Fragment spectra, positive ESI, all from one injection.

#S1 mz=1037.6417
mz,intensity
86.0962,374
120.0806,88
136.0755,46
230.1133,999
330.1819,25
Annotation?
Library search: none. No formula scored well. Fragments with one fitting formula: 120.0806 C8H10N+, 86.0962 C5H12N+. Commonly read as 86.0962 (leucine or isoleucine immonium), though other structures fit. Eluted at 7.9 min.

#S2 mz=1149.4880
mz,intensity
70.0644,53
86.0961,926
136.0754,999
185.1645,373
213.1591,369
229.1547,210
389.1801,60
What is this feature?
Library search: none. No formula scored well. Fragments with one fitting formula: 136.0754 C8H10NO+, 86.0961 C5H12N+, 70.0644 C4H8N+. Commonly read as 136.0754 (tyrosine immonium), 86.0961 (leucine or isoleucine immonium), though other structures fit. Eluted at 8.3 min.

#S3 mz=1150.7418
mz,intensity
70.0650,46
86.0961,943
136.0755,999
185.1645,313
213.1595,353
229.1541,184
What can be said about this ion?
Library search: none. No formula scored well. Fragments with one fitting formula: 136.0755 C8H10NO+, 86.0961 C5H12N+. Commonly read as 136.0755 (tyrosine immonium), 86.0961 (leucine or isoleucine immonium), though other structures fit. Eluted at 8.3 min.

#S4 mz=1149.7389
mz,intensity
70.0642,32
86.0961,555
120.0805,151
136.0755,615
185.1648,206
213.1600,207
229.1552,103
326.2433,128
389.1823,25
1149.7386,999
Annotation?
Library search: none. No formula scored well. Fragments with one fitting formula: 136.0755 C8H10NO+, 120.0805 C8H10N+, 86.0961 C5H12N+, 70.0642 C4H8N+. Commonly read as 136.0755 (tyrosine immonium), 120.0805 (phenylalanine immonium), 86.0961 (leucine or isoleucine immonium), though other structures fit. Eluted at 8.3 min.

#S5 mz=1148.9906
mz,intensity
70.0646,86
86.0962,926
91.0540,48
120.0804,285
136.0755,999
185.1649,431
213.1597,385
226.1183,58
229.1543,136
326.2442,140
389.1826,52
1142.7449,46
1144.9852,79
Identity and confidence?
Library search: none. No formula scored well. Fragments with one fitting formula: 136.0755 C8H10NO+, 120.0804 C8H10N+, 86.0962 C5H12N+, 70.0646 C4H8N+. Commonly read as 136.0755 (tyrosine immonium), 120.0804 (phenylalanine immonium), 86.0962 (leucine or isoleucine immonium), though other structures fit. Eluted at 8.3 min.

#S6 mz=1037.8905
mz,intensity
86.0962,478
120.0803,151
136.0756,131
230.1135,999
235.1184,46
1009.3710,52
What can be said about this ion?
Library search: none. No formula scored well. Fragments with one fitting formula: 136.0756 C8H10NO+, 120.0803 C8H10N+, 86.0962 C5H12N+. Commonly read as 120.0803 (phenylalanine immonium), 86.0962 (leucine or isoleucine immonium), though other structures fit. Eluted at 8.5 min.

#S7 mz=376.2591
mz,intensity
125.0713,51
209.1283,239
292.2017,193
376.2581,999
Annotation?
[M+H]+ of C21H33N3O3; best candidate, uncertain: CC(C)(C)C(=O)Nc1cc(NC(=O)C(C)(C)C)cc(NC(=O)C(C)(C)C)c1. Eluted at 9.4 min.
Possible structures for C21H33N3O3 [M+H]+ (probability): CC(C)(C)C(=O)Nc1cc(NC(=O)C(C)(C)C)cc(NC(=O)C(C)(C)C)c1: 53%; N-[3,5-bis(3-methylbutanoylamino)phenyl]-3-methylbutanamide, CC(C)CC(=O)Nc1cc(NC(=O)CC(C)C)cc(NC(=O)CC(C)C)c1: 12%; other: 35%

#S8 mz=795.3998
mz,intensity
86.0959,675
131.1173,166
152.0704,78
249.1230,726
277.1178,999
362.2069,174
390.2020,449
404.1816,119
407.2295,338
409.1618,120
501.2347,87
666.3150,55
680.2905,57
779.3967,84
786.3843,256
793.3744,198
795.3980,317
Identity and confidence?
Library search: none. No formula scored well. Fragments with one fitting formula: 152.0704 C8H10NO2+, 86.0959 C5H12N+. Commonly read as 86.0959 (leucine or isoleucine immonium), though other structures fit. Eluted at 9.4 min.

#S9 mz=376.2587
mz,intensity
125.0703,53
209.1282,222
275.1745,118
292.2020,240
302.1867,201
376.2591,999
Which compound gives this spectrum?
Likely CC(C)(C)C(=O)Nc1cc(NC(=O)C(C)(C)C)cc(NC(=O)C(C)(C)C)c1 (C21H33N3O3, [M+H]+). Class: Benzene and substituted derivatives. Eluted at 9.9 min.
Possible structures for C21H33N3O3 [M+H]+ (probability): CC(C)(C)C(=O)Nc1cc(NC(=O)C(C)(C)C)cc(NC(=O)C(C)(C)C)c1: 71%; other: 29%

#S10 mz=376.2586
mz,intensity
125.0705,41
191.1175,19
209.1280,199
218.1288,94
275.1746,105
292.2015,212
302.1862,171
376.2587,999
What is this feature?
[M+H]+ of C21H33N3O3; best candidate, uncertain: CC(C)(C)C(=O)Nc1cc(NC(=O)C(C)(C)C)cc(NC(=O)C(C)(C)C)c1. Class: Benzene and substituted derivatives. Eluted at 10.4 min.
Possible structures for C21H33N3O3 [M+H]+ (probability): CC(C)(C)C(=O)Nc1cc(NC(=O)C(C)(C)C)cc(NC(=O)C(C)(C)C)c1: 69%; other: 31%

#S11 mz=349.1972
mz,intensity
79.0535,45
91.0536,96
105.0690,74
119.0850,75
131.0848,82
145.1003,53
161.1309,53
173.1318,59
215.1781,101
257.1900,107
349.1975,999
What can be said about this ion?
Best ion formula, uncertain: C18H30NaO5+. This scan alone may not settle the call. Eluted at 11.6 min.

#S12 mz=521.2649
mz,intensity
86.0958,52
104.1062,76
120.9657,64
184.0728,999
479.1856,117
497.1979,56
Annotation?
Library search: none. No formula scored well. Fragments with one fitting formula: 104.1062 C5H14NO+, 86.0958 C5H12N+. Eluted at 12.2 min.

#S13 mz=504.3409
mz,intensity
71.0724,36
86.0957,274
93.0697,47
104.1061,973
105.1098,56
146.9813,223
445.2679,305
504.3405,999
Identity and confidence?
Tentatively the lipid LPC O-16:0 (C24H52NO6P, [M+Na]+). Eluted at 13.0 min.

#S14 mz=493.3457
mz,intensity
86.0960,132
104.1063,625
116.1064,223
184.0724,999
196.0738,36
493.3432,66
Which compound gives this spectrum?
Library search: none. No formula scored well. Fragments with one fitting formula: 104.1063 C5H14NO+, 86.0960 C5H12N+. Commonly read as 104.1063 (choline), though other structures fit. Eluted at 13.0 min.

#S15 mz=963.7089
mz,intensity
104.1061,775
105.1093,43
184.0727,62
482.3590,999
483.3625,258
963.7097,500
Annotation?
Best ion formula, uncertain: C48H105N2O12P2+. Class: Glycerophospholipids. Eluted at 13.1 min.

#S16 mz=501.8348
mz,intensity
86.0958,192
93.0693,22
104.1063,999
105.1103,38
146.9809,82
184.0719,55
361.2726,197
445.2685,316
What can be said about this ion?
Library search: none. No formula scored well. Fragments with one fitting formula: 104.1063 C5H14NO+, 86.0958 C5H12N+. Commonly read as 104.1063 (choline), though other structures fit. Eluted at 13.1 min.

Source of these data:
Organism: Orbicella faveolata
Acquired on: impact II
Preparation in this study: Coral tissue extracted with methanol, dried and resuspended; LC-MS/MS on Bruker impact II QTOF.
Sample: health: healthy (SCTLD absent); setting: ECA; treatment: amoxicillin and epoxy; material: coral tissue extract; time: Fall
Study: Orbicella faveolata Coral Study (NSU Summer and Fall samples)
